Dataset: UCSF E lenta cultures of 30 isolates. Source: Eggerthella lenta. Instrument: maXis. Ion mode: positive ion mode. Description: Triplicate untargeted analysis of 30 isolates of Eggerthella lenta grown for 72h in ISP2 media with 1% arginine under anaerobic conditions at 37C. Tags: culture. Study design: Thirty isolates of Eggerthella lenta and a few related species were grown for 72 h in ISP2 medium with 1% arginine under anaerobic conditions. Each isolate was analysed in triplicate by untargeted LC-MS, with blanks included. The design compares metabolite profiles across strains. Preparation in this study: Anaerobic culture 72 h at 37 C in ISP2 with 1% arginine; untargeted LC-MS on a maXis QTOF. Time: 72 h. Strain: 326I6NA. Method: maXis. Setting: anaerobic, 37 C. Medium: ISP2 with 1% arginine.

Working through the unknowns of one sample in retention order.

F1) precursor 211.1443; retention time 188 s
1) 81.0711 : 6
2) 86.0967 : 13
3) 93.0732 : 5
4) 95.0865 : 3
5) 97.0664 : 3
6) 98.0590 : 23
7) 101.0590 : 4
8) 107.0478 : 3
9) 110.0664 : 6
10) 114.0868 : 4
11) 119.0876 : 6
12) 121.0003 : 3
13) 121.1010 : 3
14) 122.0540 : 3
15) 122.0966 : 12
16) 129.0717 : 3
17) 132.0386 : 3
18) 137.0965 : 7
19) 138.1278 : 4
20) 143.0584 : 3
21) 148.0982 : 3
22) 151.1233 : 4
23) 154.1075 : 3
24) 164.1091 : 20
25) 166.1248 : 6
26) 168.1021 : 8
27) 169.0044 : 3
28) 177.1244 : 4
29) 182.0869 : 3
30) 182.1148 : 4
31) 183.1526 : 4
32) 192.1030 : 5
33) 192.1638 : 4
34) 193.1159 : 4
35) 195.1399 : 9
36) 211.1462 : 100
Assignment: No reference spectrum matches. No confident formula. Mass differences fit C2H4O2 to 151.1233. Low-mass fragments fit 151.1233 C9H15N2+, 138.1278 C9H16N+, 122.0966 C8H12N+, 121.1010 C9H13+, 95.0865 C7H11+, 86.0967 C5H12N+. Possible markers: 86.0967 (leucine or isoleucine immonium).

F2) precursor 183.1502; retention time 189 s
1) 81.0666 : 2
2) 85.0639 : 5
3) 86.0070 : 3
4) 86.0982 : 3
5) 88.9300 : 2
6) 91.0529 : 2
7) 97.0643 : 2
8) 97.9686 : 7
9) 113.0627 : 2
10) 123.0827 : 8
11) 124.0845 : 4
12) 125.0134 : 2
13) 125.0965 : 3
14) 129.0193 : 2
15) 130.9654 : 2
16) 135.0662 : 2
17) 136.0798 : 11
18) 136.1123 : 2
19) 137.0718 : 4
20) 137.0934 : 3
21) 139.1099 : 2
22) 140.0709 : 16
23) 141.9601 : 3
24) 143.9538 : 2
25) 154.1502 : 3
26) 156.0629 : 5
27) 156.1391 : 100 "C9H18NO+"
28) 157.1437 : 7
29) 158.1542 : 2
30) 159.9700 : 2
31) 163.0776 : 2
32) 164.0181 : 3
33) 164.0716 : 27
34) 164.1091 : 4
35) 166.0853 : 3
36) 183.1487 : 25 "precursor"
Assignment: C10H19N2O+; most likely C10H18N2O as [M+H]+. No structure assigned. This scan alone may not settle the call.

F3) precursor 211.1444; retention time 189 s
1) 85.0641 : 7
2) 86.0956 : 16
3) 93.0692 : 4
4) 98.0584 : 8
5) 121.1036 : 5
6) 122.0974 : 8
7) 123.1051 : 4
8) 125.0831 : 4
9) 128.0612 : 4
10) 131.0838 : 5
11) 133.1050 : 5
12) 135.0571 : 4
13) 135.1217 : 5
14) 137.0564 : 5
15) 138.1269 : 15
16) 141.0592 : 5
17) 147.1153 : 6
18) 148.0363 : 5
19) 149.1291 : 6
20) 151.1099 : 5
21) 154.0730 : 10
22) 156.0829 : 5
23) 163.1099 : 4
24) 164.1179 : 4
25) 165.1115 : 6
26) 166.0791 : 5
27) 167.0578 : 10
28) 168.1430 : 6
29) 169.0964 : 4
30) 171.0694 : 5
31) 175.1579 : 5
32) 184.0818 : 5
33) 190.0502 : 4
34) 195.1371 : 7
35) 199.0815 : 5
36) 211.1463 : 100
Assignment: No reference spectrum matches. No confident formula. Mass differences fit C3H6 to 169.0964. Low-mass fragments fit 164.1179 C9H14N3+, 122.0974 C8H12N+, 86.0956 C5H12N+. Possible markers: 86.0956 (leucine or isoleucine immonium).

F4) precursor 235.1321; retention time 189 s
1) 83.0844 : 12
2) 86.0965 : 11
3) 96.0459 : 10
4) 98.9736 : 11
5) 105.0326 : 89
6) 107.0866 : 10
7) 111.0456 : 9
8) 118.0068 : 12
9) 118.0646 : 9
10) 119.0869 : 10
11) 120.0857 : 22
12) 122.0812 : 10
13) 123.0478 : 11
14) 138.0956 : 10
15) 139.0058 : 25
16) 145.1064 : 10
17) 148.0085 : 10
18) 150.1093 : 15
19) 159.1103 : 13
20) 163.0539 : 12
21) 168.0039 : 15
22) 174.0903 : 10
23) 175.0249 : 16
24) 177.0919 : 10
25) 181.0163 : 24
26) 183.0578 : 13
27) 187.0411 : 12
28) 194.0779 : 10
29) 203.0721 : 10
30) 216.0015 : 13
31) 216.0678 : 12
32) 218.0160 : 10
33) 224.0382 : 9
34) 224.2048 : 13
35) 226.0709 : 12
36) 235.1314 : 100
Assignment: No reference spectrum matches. No confident formula. Low-mass fragments fit 107.0866 C8H11+, 86.0965 C5H12N+.

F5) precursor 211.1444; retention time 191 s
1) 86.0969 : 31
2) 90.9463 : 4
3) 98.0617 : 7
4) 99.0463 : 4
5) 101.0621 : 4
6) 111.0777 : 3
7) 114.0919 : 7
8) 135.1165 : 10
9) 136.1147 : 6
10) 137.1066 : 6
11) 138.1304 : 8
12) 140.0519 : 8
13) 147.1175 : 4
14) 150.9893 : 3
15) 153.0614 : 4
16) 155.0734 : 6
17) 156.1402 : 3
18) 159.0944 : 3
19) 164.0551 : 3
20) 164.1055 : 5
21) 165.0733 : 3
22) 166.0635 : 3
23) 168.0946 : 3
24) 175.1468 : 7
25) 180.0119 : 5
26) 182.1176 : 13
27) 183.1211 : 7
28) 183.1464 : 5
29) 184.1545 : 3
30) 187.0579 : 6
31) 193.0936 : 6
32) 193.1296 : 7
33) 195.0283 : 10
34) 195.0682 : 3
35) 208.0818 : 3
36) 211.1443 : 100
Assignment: Ion formula C11H19N2O2+; adduct and structure open.

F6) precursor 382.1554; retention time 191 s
1) 81.0345 : 3
2) 97.0306 : 3
3) 120.0830 : 5
4) 121.0801 : 4
5) 123.0456 : 5
6) 131.1302 : 3
7) 134.0458 : 6
8) 149.0959 : 4
9) 165.0216 : 17 "C5H9O4S+"
10) 182.0504 : 100 "C6H8N5S+"
11) 182.0860 : 4
12) 183.0543 : 11
13) 184.0547 : 6
14) 190.0845 : 5
15) 194.0496 : 23
16) 195.0528 : 4
17) 202.1001 : 5 "C8H16N3OS+"
18) 213.1089 : 6
19) 222.0571 : 7
20) 225.1061 : 4
21) 237.0449 : 3
22) 240.1219 : 4
23) 250.1127 : 73 "C11H16N5S+"
24) 251.1138 : 10
25) 254.1026 : 4 "C13H12N5O+"
26) 293.1220 : 5
27) 295.1113 : 3
28) 298.6920 : 5
29) 305.1814 : 4
30) 306.1371 : 4
31) 307.0954 : 4
32) 314.1030 : 5
33) 340.1578 : 3
34) 341.1643 : 3
35) 380.1902 : 4
36) 382.1563 : 61 "precursor"
Assignment: [M+H]+ of C16H23N5O4S, probably CSc1nc(NCC=C(C)C)c2ncn(C3OC(CO)C(O)C3O)c2n1. Likely class: Purine nucleosides.
Candidates for C16H23N5O4S [M+H]+, with the chance of each: CSc1nc(NCC=C(C)C)c2ncn(C3OC(CO)C(O)C3O)c2n1, p=0.72; none of these, p=0.28

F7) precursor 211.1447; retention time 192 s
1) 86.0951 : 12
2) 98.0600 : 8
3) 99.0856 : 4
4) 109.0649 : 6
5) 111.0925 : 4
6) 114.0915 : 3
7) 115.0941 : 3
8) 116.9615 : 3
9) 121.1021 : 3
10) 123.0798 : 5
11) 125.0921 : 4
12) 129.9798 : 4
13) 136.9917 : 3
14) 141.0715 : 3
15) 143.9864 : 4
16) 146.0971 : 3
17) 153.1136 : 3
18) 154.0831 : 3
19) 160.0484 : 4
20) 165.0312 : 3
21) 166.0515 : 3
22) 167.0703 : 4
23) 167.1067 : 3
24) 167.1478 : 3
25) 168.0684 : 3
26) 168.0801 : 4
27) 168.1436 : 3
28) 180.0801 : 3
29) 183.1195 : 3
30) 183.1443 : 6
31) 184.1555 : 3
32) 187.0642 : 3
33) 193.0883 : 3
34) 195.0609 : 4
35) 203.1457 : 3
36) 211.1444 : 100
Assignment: Best ion formula, uncertain: C11H19N2O2+.

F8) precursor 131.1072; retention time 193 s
1) 75.0428 : 11
2) 83.0491 : 29 "C5H7O+"
3) 83.0830 : 18
4) 84.0797 : 7
5) 86.0989 : 5
6) 91.0544 : 5
7) 95.0858 : 81 "C7H11+"
8) 96.0896 : 5
9) 97.0650 : 21 "C6H9O+"
10) 101.0607 : 16 "C5H9O2+"
11) 102.0657 : 5
12) 111.0820 : 11
13) 114.9525 : 6
14) 116.0638 : 3
15) 117.0207 : 9
16) 119.0191 : 2
17) 120.9415 : 4
18) 128.0492 : 2
19) 129.0697 : 5
20) 131.1081 : 100 "precursor"
Assignment: C7H15O2+; most likely C7H14O2 as [M+H]+. No structure assigned. This scan alone may not settle the call.
Candidates for C7H14O2 [M+H]+, with the chance of each: 2-methylbutyl acetate, CCC(C)COC(C)=O, p=0.31; 2,5-dimethyloxan-4-ol, CC1CC(O)C(C)CO1, p=0.07; 2-(2-hydroxypropan-2-yl)-1-methylcyclopropan-1-ol, CC(C)(O)C1CC1(C)O, p=0.06; none of these, p=0.56

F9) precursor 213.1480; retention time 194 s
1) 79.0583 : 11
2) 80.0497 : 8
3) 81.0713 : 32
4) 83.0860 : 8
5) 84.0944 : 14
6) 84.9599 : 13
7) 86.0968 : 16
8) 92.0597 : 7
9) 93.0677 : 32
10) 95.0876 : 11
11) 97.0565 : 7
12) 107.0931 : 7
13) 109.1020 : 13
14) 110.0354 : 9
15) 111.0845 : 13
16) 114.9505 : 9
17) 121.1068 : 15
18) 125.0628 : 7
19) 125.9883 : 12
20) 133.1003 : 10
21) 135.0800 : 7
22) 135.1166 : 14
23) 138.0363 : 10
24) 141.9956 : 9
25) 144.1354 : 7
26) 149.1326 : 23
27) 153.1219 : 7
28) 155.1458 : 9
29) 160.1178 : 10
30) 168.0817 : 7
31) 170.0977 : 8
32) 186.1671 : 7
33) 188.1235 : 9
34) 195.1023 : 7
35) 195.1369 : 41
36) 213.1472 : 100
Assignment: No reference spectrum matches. No confident formula. Mass differences fit H2O to 195.1369, CH2O2 + H2O to 149.1326. Low-mass fragments fit 149.1326 C11H17+, 135.1166 C10H15+, 109.1020 C8H13+, 83.0860 C6H11+.

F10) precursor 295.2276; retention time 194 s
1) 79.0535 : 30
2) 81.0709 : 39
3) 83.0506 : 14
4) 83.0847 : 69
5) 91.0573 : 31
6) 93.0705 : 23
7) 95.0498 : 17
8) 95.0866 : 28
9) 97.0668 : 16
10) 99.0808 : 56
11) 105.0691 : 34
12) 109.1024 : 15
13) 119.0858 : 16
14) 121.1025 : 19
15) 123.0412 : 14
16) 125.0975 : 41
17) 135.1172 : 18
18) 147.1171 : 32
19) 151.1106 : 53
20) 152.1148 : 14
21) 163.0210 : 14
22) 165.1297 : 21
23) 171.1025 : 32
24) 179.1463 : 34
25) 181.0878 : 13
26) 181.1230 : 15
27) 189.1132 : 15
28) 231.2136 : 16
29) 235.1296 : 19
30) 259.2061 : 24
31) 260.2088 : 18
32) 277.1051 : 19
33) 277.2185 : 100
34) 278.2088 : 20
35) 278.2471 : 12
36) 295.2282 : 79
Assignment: Ion formula C18H31O3+; adduct and structure open.

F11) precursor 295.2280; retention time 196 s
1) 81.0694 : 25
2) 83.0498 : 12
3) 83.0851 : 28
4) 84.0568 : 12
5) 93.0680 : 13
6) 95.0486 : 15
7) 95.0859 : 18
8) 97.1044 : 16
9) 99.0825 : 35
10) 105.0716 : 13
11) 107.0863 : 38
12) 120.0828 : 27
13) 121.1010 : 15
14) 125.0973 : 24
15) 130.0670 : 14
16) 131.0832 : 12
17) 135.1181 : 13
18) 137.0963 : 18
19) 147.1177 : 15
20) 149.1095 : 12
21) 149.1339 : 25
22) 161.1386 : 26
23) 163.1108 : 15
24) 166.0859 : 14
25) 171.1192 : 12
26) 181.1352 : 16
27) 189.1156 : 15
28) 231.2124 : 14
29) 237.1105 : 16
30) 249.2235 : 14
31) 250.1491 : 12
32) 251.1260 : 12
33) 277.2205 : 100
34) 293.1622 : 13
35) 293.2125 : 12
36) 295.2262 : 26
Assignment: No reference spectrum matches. No confident formula. Mass differences fit CH2O2 to 249.2235, CH2O2 + H2O to 231.2124. Low-mass fragments fit 147.1177 C11H15+, 125.0973 C8H13O+, 121.1010 C9H13+, 107.0863 C8H11+, 95.0859 C7H11+, 83.0851 C6H11+, 83.0498 C5H7O+, 81.0694 C6H9+.

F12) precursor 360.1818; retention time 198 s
1) 103.0392 : 38 "C4H7O3+"
2) 128.0621 : 10 "C10H8+•"
3) 141.0648 : 8
4) 150.0817 : 8
5) 153.0691 : 11
6) 155.0772 : 17
7) 156.0809 : 48 "C11H10N+"
8) 157.0857 : 13
9) 158.0949 : 9
10) 167.0727 : 36 "C12H9N+•"
11) 168.0799 : 42
12) 169.0842 : 10
13) 170.0980 : 16
14) 180.0971 : 9
15) 181.0865 : 11 "C10H13O3+"
16) 182.0998 : 11
17) 184.0788 : 8
18) 187.0630 : 9 "C11H9NO2+•"
19) 194.0989 : 10
20) 198.0946 : 12
21) 200.0701 : 10 "C12H10NO2+"
22) 214.0879 : 14 "C13H12NO2+"
23) 224.1481 : 18
24) 240.1042 : 9
25) 254.1533 : 14 "C17H20NO+"
26) 258.1514 : 25
27) 270.1490 : 50 "C17H20NO2+"
28) 282.1498 : 69 "C18H20NO2+"
29) 296.1675 : 16
30) 298.1400 : 10
31) 300.1597 : 66 "C18H22NO3+"
32) 314.1790 : 21
33) 324.1609 : 16 "C20H22NO3+"
34) 342.1599 : 9
35) 343.1827 : 8
36) 360.1826 : 100 "precursor"
Assignment: C20H26NO5+; most likely C20H25NO5 as [M+H]+. No structure assigned.

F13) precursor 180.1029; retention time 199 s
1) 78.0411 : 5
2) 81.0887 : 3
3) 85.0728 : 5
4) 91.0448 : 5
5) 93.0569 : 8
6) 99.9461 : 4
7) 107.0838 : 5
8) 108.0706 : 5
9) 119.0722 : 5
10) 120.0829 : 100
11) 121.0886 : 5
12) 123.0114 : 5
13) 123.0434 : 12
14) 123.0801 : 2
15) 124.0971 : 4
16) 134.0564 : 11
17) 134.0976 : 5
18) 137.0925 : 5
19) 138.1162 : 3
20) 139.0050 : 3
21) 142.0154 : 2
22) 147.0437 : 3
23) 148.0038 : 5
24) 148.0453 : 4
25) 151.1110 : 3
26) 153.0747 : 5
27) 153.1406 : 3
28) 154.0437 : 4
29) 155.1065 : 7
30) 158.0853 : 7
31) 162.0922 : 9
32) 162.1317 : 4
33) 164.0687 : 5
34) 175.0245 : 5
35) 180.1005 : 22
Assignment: Best ion formula, uncertain: C10H14NO2+. Much of the strong signal is not assigned to this ion.

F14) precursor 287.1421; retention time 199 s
1) 81.0686 : 2
2) 94.0637 : 2
3) 97.0659 : 2
4) 99.0452 : 3
5) 101.0195 : 3
6) 109.0662 : 3
7) 110.0691 : 2
8) 111.1199 : 3
9) 118.9168 : 3
10) 120.0437 : 3
11) 120.0815 : 4
12) 130.0629 : 3
13) 133.0650 : 4
14) 137.0142 : 2
15) 137.0696 : 2
16) 137.0956 : 2
17) 142.0610 : 2
18) 144.0966 : 3
19) 147.1161 : 10 "C11H15+"
20) 152.9844 : 2
21) 154.0625 : 2
22) 158.1007 : 4
23) 175.0168 : 100 "C6H8O4P+"
24) 176.0200 : 8
25) 187.0660 : 2
26) 190.0553 : 3
27) 199.0735 : 2
28) 201.1208 : 2
29) 205.0922 : 2
30) 207.0366 : 2
31) 228.0893 : 3
32) 231.0801 : 49
33) 231.1341 : 2
34) 232.0858 : 7
35) 267.0593 : 2
36) 268.0756 : 3
Assignment: Best ion formula, uncertain: C14H24O4P+.
Candidates for C14H23O4P [M+H]+, with the chance of each: dibutyl phenyl phosphate, CCCCOP(=O)(OCCCC)Oc1ccccc1, p=0.38; none of these, p=0.62

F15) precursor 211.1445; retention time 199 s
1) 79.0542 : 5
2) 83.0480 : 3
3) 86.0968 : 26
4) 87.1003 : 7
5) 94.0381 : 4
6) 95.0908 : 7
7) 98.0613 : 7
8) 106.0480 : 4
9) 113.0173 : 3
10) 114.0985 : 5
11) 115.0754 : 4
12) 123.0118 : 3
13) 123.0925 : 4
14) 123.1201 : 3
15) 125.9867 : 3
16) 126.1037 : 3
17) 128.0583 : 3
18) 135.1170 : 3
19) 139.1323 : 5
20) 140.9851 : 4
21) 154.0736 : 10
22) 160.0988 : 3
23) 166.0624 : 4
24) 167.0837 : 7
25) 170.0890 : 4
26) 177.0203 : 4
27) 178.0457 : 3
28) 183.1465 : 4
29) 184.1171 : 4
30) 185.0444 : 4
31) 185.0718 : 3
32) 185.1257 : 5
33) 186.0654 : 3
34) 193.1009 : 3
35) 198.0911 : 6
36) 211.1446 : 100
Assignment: Best ion formula, uncertain: C11H19N2O2+.

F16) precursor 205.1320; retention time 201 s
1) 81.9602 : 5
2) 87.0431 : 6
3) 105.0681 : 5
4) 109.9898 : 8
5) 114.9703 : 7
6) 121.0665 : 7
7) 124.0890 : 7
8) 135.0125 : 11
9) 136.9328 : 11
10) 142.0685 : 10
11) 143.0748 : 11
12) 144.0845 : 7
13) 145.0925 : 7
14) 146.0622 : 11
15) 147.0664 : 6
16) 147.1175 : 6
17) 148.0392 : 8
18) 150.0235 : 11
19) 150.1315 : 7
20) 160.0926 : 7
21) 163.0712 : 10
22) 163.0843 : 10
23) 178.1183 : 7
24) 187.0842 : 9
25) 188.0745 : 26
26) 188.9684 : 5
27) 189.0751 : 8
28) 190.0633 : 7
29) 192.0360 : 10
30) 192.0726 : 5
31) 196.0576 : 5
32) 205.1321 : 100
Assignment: Best ion formula, uncertain: C10H18N2NaO+. This ion alone may not settle the call.
